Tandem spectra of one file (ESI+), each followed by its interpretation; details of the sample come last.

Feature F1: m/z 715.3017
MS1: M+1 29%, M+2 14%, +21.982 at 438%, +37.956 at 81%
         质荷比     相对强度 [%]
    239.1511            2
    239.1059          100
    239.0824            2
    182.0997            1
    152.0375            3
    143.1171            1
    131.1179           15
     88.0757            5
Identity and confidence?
Not annotated. RT 9.6 min. Collision energy 50.

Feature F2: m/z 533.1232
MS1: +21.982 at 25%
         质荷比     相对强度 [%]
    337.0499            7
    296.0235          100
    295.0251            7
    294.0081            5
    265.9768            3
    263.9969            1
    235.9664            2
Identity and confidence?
Tentative formulas, best first: C26H27Cl2N2O6+ (score 0.11, explains 100%). RT 9.6 min. Collision energy 50.

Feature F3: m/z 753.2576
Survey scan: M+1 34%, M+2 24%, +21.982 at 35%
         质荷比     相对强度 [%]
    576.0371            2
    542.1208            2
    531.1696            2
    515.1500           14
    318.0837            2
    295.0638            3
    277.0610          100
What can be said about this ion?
Tentative formulas, best first: C29H46N4O17P+ (score 0.11, explains 94%); C40H41N4O9S+ (score 0.09, explains 94%). RT 9.6 min. Collision energy 50.

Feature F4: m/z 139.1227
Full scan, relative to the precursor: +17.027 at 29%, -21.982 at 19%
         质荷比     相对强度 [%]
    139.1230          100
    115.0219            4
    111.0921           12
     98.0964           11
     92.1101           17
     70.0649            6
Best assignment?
Composition C8H15N2+; not identified further. (p = 0.99). RT 9.6 min. Collision energy 50.
Annotated peaks: 70.0649 C4H8N+ loss of C4H7N; 98.0964 C6H12N+ loss of C2H3N; 111.0921 C6H11N2+ loss of C2H4; 139.1230 C8H15N2+ precursor

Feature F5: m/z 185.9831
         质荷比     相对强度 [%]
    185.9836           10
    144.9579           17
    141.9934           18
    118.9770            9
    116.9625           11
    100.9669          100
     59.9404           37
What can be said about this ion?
Reads as inorganic or metal-containing ion. (p = 0.80). RT 9.6 min. Collision energy 50.

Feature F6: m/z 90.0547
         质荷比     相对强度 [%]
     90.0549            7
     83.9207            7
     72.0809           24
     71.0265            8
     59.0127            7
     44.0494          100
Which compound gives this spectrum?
C3H8NO2+; most likely C3H7NO2 as [M+H]+. No structure assigned. (p = 0.83). RT 9.6 min. Collision energy 50.
Chance of each structure for C3H7NO2 [M+H]+: Sarcosine, CNCC(=O)O, p=17%; beta-Alanine, NCCC(=O)O, p=4%; other, p=79%
Annotated peaks: 44.0494 C2H6N+ loss of CH2O2; 59.0127 C2H3O2+ loss of CH5N; 90.0549 C3H8NO2+ precursor

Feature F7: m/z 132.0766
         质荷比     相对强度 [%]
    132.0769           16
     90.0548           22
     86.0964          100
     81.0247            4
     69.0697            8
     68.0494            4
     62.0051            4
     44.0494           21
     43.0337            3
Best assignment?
Composition C4H10N3O2+; not identified further. Much of the strong signal is not assigned to this ion. The spectrum may be mixed. RT 9.6 min. Collision energy 50.

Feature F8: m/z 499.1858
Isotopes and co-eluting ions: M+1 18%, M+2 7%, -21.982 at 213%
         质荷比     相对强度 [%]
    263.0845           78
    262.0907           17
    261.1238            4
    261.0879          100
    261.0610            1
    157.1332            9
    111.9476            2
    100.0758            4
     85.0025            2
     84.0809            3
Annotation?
Best ion formula, uncertain: C16H36N4NaO8S2+. (p = 0.89). RT 9.6 min. Collision energy 50.
Annotated peaks: 157.1332 C8H17N2O+

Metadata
Sample origin: Homo sapiens (uninfected)
Mass spectrometer: Thermo Orbitrap Exploris 240
This injection: time: 8 h; treatment: vehicle (DMSO); health: uninfected; material: red blood cells; chromatography: HILIC; Atlantis Premier BEH Z-HILIC (100 x 2.1mm, 1.7um)
Study: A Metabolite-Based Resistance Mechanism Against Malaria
